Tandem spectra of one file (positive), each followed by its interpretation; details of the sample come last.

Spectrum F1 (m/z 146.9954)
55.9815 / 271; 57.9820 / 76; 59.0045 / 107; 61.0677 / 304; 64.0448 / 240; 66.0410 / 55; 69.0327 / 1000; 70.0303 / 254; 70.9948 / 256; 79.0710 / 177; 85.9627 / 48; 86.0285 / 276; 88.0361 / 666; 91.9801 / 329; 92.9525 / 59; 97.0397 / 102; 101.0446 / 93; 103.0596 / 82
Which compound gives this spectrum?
Reads as inorganic or metal-containing ion. This scan alone may not settle the call. Confidence 0.76. tR 32 s.

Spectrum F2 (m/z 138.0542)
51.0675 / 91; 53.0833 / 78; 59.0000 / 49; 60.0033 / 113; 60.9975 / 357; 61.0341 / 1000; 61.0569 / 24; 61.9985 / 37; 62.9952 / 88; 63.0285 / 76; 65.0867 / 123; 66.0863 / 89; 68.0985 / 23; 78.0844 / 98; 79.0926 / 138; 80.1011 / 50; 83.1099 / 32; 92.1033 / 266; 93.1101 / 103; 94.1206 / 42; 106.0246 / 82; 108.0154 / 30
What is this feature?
The ion is C7H8NO2+. This scan alone may not settle the call. Much of the strong signal is not assigned to this ion. tR 35 s.

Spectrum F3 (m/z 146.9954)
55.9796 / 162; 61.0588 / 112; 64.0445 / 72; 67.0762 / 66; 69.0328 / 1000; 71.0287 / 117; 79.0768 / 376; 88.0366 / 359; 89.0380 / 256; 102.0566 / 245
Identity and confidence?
Ion formula probably C4H4ClN2O2+. This scan alone may not settle the call. Much of the strong signal is not assigned to this ion. tR 37 s.

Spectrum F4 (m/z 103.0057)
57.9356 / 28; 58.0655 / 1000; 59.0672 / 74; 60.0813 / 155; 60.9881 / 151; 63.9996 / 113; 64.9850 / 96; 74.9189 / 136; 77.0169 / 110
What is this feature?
Reads as inorganic or metal-containing ion. This scan alone may not settle the call. Confidence 0.78. tR 33 s.

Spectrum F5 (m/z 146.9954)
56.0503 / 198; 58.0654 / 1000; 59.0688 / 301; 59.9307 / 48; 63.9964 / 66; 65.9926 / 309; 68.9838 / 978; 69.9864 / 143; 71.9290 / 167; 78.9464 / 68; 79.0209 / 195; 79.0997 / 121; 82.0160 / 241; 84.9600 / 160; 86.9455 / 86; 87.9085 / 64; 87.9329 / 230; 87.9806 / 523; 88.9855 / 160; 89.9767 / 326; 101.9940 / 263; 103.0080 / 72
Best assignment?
Reads as inorganic or metal-containing ion. This scan alone may not settle the call. Confidence 0.78. tR 33 s.

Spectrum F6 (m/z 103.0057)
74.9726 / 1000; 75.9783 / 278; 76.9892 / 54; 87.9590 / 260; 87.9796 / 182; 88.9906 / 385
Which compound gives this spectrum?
Reads as inorganic or metal-containing ion. This scan alone may not settle the call. Confidence 0.78. tR 37 s.

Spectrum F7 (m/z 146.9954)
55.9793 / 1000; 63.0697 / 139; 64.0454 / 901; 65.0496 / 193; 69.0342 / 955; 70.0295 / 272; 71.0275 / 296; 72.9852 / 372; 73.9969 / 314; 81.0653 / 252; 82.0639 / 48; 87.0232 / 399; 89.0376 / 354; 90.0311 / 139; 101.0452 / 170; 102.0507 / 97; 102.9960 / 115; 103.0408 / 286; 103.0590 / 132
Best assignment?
Ion formula probably C4H4ClN2O2+. This scan alone may not settle the call. Much of the strong signal is not assigned to this ion. tR 36 s.

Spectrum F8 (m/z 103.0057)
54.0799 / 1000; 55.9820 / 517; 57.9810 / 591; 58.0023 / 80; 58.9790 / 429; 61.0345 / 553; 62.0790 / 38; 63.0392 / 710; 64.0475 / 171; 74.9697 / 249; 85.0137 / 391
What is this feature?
Reads as inorganic or metal-containing ion. This scan alone may not settle the call. Confidence 0.78. tR 32 s.

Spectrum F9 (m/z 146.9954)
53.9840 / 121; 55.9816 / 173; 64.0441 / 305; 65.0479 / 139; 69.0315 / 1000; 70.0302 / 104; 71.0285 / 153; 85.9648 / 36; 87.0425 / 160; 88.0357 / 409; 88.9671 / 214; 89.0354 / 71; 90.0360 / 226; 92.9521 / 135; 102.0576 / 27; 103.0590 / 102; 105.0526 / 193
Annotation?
Ion formula probably C4H4ClN2O2+. This scan alone may not settle the call. Much of the strong signal is not assigned to this ion. tR 36 s.

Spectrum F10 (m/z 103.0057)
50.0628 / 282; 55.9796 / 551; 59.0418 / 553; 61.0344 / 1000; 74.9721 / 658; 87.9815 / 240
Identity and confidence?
Reads as inorganic or metal-containing ion. This scan alone may not settle the call. Confidence 0.77. tR 36 s.

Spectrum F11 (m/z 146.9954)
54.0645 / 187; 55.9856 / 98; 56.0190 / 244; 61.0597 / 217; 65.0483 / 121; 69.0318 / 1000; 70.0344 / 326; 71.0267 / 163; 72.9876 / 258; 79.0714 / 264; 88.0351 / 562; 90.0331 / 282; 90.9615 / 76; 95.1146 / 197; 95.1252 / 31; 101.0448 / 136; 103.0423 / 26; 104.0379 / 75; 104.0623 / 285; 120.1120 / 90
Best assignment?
Reads as inorganic or metal-containing ion. This scan alone may not settle the call. Confidence 0.76. tR 35 s.

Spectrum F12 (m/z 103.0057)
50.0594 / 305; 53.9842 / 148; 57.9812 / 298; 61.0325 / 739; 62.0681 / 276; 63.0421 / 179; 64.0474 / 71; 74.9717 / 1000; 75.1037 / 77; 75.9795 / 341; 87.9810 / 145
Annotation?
Reads as inorganic or metal-containing ion. Confidence 0.80. tR 32 s.

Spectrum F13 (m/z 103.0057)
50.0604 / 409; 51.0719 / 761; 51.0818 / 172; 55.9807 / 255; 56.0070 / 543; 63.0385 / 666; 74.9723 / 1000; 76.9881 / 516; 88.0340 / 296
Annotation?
Reads as inorganic or metal-containing ion. This scan alone may not settle the call. Confidence 0.78. tR 33 s.

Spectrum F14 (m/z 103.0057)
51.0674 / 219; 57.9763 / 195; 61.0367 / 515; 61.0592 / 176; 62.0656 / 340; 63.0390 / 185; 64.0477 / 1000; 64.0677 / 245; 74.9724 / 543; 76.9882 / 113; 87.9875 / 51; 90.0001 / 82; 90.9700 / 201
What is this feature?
Reads as inorganic or metal-containing ion. This scan alone may not settle the call. Confidence 0.78. tR 34 s.

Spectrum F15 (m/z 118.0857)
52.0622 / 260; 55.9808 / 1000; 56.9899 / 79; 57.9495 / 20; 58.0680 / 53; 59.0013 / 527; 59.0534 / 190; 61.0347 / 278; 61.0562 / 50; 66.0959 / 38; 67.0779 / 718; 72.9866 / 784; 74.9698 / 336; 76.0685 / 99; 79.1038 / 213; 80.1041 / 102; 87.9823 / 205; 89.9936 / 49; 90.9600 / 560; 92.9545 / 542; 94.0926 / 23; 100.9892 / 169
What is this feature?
Ion formula probably C5H12NO2+. Much of the strong signal is not assigned to this ion. tR 35 s.

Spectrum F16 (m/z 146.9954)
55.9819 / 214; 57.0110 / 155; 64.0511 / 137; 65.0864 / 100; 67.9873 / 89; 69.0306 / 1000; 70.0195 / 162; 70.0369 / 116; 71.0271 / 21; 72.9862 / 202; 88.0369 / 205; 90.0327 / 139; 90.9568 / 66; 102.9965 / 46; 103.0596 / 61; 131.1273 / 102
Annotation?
Reads as inorganic or metal-containing ion. This scan alone may not settle the call. Confidence 0.76. tR 32 s.

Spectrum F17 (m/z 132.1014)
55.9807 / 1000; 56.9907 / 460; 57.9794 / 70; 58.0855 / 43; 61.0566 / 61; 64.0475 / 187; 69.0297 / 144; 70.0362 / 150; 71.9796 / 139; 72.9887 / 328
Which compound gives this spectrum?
The ion is C6H14NO2+. Much of the strong signal is not assigned to this ion. tR 34 s.

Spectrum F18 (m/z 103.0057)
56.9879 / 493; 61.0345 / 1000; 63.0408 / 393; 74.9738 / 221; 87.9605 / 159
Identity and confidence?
Reads as inorganic or metal-containing ion. This scan alone may not settle the call. Confidence 0.78. tR 32 s.

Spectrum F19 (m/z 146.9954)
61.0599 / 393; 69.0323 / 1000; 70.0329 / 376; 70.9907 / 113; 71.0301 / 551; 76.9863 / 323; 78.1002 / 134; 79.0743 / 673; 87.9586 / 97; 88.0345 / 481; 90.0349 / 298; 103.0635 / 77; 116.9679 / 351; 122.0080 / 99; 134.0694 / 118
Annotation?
Reads as inorganic or metal-containing ion. This scan alone may not settle the call. Confidence 0.76. tR 34 s.

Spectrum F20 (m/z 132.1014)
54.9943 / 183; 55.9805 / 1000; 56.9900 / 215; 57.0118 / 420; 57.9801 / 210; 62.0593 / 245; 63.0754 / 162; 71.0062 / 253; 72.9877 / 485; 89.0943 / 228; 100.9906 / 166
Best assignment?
Ion formula probably C6H14NO2+. Much of the strong signal is not assigned to this ion. tR 35 s.

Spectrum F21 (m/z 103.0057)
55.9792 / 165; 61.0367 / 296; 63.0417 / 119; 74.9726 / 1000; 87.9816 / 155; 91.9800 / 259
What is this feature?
Reads as inorganic or metal-containing ion. This scan alone may not settle the call. Confidence 0.78. tR 35 s.

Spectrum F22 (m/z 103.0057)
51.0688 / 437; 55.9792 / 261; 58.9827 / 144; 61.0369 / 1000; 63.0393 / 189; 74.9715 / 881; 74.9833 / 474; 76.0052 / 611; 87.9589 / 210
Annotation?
Reads as inorganic or metal-containing ion. This scan alone may not settle the call. Confidence 0.78. tR 36 s.

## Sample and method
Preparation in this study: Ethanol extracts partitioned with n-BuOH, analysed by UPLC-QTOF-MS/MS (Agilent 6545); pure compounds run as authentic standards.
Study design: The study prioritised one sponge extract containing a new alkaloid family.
Method: UPLC-QTOF MS/MS, Agilent 6545
Run type: standard
Project: Marine Specimens Lab
MassIVE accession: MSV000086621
